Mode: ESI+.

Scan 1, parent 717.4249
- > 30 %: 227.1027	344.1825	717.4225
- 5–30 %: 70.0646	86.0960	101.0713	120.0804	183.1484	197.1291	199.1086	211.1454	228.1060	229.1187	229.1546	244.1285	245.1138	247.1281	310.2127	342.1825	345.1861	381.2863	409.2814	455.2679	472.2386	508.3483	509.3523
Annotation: Low-mass fragments fit 101.0713 C4H9N2O+, 86.0960 C5H12N+, 70.0646 C4H8N+. Possible markers: 86.0960 (leucine or isoleucine immonium), 70.0646 (proline immonium). No formula scored well. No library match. It comes off at 7.7 min.

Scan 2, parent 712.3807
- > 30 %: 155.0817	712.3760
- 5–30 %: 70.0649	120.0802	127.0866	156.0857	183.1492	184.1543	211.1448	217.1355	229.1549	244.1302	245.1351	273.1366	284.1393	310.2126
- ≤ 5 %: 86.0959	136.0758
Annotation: Low-mass fragments fit 136.0758 C8H10NO+, 86.0959 C5H12N+, 70.0649 C4H8N+. Possible markers: 70.0649 (proline immonium). No formula scored well. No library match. It comes off at 8.1 min.

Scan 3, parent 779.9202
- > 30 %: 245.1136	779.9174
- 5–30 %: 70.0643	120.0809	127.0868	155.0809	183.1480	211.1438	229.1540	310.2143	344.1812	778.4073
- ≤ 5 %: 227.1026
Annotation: Low-mass fragments fit 127.0868 C6H11N2O+, 70.0643 C4H8N+. Possible markers: 70.0643 (proline immonium). No formula scored well. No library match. It comes off at 8.1 min.

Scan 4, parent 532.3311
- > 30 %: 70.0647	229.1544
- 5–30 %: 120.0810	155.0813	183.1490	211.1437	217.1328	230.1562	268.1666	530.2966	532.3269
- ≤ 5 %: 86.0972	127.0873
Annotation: Low-mass fragments fit 70.0647 C4H8N+. Possible markers: 70.0647 (proline immonium). No formula scored well. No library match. It comes off at 8.2 min.

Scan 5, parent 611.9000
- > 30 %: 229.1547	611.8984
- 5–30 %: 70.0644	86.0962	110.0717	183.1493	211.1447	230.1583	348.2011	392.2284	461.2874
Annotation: Low-mass fragments fit 86.0962 C5H12N+, 70.0644 C4H8N+. Possible markers: 86.0962 (leucine or isoleucine immonium), 70.0644 (proline immonium). No formula scored well. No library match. It comes off at 8.2 min.

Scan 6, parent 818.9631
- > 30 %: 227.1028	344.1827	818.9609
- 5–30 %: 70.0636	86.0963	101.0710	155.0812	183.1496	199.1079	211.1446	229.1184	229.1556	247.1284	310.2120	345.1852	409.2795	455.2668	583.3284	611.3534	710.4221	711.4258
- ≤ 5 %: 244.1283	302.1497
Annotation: Low-mass fragments fit 101.0710 C4H9N2O+, 86.0963 C5H12N+. No formula scored well. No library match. It comes off at 8.4 min.

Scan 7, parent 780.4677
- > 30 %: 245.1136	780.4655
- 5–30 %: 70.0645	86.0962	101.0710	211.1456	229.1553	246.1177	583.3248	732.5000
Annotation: Low-mass fragments fit 101.0710 C4H9N2O+, 86.0962 C5H12N+, 70.0645 C4H8N+. No formula scored well. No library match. It comes off at 8.4 min.

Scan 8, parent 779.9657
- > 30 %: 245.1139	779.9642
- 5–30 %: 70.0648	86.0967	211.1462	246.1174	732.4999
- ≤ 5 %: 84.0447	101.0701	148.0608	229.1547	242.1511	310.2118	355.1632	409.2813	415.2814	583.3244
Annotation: Low-mass fragments fit 86.0967 C5H12N+, 70.0648 C4H8N+. No formula scored well. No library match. It comes off at 8.5 min.

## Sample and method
Species: Burkholderia
Acquired on: impact
Sample metadata: strain: Burkholderia multivorans ATCC 17616; extract: solid-phase extraction; time: 24 h; medium: LB
Study: Burkholderia trimethoprim LB
